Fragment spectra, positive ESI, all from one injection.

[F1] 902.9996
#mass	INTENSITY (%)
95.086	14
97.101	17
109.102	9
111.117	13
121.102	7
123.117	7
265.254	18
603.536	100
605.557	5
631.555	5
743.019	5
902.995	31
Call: By mass alone: 123.117 C9H15+, 121.102 C9H13+, 111.117 C8H15+, 109.102 C8H13+, 97.101 C7H13+, 95.086 C7H11+. Observed at 4460 s.

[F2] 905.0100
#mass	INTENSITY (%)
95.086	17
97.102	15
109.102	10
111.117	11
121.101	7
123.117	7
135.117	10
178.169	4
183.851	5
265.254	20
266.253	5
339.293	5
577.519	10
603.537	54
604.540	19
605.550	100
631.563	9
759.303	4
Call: By mass alone: 135.117 C10H15+, 123.117 C9H15+, 121.101 C9H13+, 111.117 C8H15+, 109.102 C8H13+, 97.102 C7H13+, 95.086 C7H11+. Observed at 4465 s.

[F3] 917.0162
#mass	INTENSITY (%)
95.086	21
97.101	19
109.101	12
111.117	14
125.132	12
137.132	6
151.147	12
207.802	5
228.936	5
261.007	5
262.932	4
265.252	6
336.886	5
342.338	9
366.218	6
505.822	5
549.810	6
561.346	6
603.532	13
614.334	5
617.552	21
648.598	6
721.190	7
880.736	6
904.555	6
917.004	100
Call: By mass alone: 137.132 C10H17+, 125.132 C9H17+, 111.117 C8H15+, 109.101 C8H13+, 97.101 C7H13+, 95.086 C7H11+. Observed at 4472 s.

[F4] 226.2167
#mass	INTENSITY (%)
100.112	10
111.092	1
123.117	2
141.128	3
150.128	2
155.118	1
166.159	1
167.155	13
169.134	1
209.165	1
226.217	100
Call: Best ion formula, uncertain: C14H28NO+. This spectrum alone may not be enough to confirm it. Observed at 4476 s.

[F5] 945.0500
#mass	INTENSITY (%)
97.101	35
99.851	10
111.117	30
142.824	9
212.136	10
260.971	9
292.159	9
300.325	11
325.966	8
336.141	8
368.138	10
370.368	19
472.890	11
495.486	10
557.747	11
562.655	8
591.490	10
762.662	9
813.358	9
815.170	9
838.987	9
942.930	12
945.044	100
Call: By mass alone: 111.117 C8H15+, 97.101 C7H13+. Observed at 4487 s.

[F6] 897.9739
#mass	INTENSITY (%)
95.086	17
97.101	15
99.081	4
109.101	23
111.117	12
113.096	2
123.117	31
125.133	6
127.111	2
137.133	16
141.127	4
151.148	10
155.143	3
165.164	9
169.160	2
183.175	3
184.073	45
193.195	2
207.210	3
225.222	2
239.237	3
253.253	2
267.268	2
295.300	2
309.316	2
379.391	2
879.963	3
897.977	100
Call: By mass alone: 165.164 C12H21+, 151.148 C11H19+, 137.133 C10H17+, 123.117 C9H15+, 111.117 C8H15+, 109.101 C8H13+, 97.101 C7H13+, 95.086 C7H11+. Observed at 4495 s.

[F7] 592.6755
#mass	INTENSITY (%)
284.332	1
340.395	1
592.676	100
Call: The ion is C41H86N+. A better scan would help confirm this. Observed at 4499 s.
Chance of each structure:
- butyl-methyl-dioctadecylazanium, CCCCCCCCCCCCCCCCCC[N+](C)(CCCC)CCCCCCCCCCCCCCCCCC as [M]+: 12%
- N-methyl-N-octadecyldocosan-1-amine, CCCCCCCCCCCCCCCCCCCCCCN(C)CCCCCCCCCCCCCCCCCC as [M+H]+: 5%
- N-methyl-N-octadecyl-4-octyltetradecan-1-amine, CCCCCCCCCCCCCCCCCCN(C)CCCC(CCCCCCCC)CCCCCCCCCC as [M+H]+: 4%
- other: 79%

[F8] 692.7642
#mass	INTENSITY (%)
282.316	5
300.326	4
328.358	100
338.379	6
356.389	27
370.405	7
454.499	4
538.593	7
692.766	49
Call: Tentative formulas, best first: C47H98NO+, score 0.65. Observed at 4500 s.

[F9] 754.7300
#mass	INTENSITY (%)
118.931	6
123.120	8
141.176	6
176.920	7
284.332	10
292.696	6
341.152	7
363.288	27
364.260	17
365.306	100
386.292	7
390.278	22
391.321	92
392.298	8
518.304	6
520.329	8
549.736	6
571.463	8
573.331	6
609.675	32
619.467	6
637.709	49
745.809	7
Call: A weak lead: Cer 47:0;O4, C47H95NO5, [M+H]+. A better scan would help confirm this. Observed at 4503 s.

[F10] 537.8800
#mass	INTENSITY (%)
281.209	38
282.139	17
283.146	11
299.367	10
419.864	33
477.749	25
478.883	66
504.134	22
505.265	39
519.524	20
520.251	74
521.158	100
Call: Reads as inorganic or metal-containing ion. A better scan would help confirm this. Observed at 4511 s.

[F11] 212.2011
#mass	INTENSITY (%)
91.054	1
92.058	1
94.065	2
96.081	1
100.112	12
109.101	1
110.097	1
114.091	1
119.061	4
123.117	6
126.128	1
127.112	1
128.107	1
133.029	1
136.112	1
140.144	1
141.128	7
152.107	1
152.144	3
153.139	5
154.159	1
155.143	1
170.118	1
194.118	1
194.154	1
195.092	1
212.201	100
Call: Ion C13H26NO+, likely [M+H]+ of C13H25NO; structure open. Observed at 4513 s.

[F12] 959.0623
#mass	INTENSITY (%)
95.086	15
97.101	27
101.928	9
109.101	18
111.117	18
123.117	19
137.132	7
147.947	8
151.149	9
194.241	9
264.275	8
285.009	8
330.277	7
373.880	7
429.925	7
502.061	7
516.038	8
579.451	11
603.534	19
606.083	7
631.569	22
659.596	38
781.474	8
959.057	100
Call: By mass alone: 137.132 C10H17+, 123.117 C9H15+, 111.117 C8H15+, 109.101 C8H13+, 97.101 C7H13+, 95.086 C7H11+. Observed at 4517 s.

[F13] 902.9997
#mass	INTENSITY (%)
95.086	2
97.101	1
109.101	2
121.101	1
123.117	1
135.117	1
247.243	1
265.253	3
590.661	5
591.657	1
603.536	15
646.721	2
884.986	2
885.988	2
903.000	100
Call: By mass alone: 135.117 C10H15+, 109.101 C8H13+, 97.101 C7H13+, 95.086 C7H11+. Observed at 4523 s.

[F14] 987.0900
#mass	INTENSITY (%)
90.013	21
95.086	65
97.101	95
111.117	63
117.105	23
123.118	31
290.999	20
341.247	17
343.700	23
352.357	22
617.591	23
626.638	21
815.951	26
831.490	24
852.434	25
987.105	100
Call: By mass alone: 123.118 C9H15+, 111.117 C8H15+, 97.101 C7H13+, 95.086 C7H11+. Observed at 4525 s.

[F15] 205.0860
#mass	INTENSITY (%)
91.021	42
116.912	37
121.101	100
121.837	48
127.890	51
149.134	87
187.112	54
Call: Best ion formula, uncertain: C12H13O3+. Observed at 4540 s.

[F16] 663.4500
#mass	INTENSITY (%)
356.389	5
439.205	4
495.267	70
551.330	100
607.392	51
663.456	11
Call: [M+H]+ of C42H63O4P, probably Tris(2,4-di-tert-butylphenyl)phosphate, CC(C)(C)c1ccc(OP(=O)(Oc2ccc(C(C)(C)C)cc2C(C)(C)C)Oc2ccc(C(C)(C)C)cc2C(C)(C)C)c(C(C)(C)C)c1. Observed at 4545 s.
Chance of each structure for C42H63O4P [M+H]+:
- Tris(2,4-di-tert-butylphenyl)phosphate, CC(C)(C)c1ccc(OP(=O)(Oc2ccc(C(C)(C)C)cc2C(C)(C)C)Oc2ccc(C(C)(C)C)cc2C(C)(C)C)c(C(C)(C)C)c1: 80%
- tris(3,5-ditert-butylphenyl) phosphate, CC(C)(C)c1cc(OP(=O)(Oc2cc(C(C)(C)C)cc(C(C)(C)C)c2)Oc2cc(C(C)(C)C)cc(C(C)(C)C)c2)cc(C(C)(C)C)c1: 4%
- other: 16%

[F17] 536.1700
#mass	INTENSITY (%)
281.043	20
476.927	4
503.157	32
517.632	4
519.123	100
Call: Reads as siloxane background ion. A better scan would help confirm this. Observed at 4561 s.

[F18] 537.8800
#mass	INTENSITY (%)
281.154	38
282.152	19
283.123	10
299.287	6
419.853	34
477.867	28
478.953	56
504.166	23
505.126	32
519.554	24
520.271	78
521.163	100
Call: Reads as inorganic or metal-containing ion. A better scan would help confirm this. Observed at 4572 s.

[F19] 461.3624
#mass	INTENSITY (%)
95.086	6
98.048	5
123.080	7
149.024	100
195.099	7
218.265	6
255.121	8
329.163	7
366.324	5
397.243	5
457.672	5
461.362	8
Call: Best ion formula, uncertain: C29H49O4+. A better scan would help confirm this. Observed at 4575 s.
Chance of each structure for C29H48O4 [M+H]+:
- 1-O-decyl 2-O-undecyl benzene-1,2-dicarboxylate, CCCCCCCCCCCOC(=O)c1ccccc1C(=O)OCCCCCCCCCC: 11%
- 2-henicosoxycarbonylbenzoic acid, CCCCCCCCCCCCCCCCCCCCCOC(=O)c1ccccc1C(=O)O: 4%
- other: 85%

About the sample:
Organism: Homo sapiens
Mass spectrometer: LTQ Orbitrap Velos
Material: primary human airway epithelial cells
Method: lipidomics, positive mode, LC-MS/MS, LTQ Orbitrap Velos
Treatment: mock infection
Extract: MPLEx chloroform/methanol, lipid phase
Time: 0 h
Dataset: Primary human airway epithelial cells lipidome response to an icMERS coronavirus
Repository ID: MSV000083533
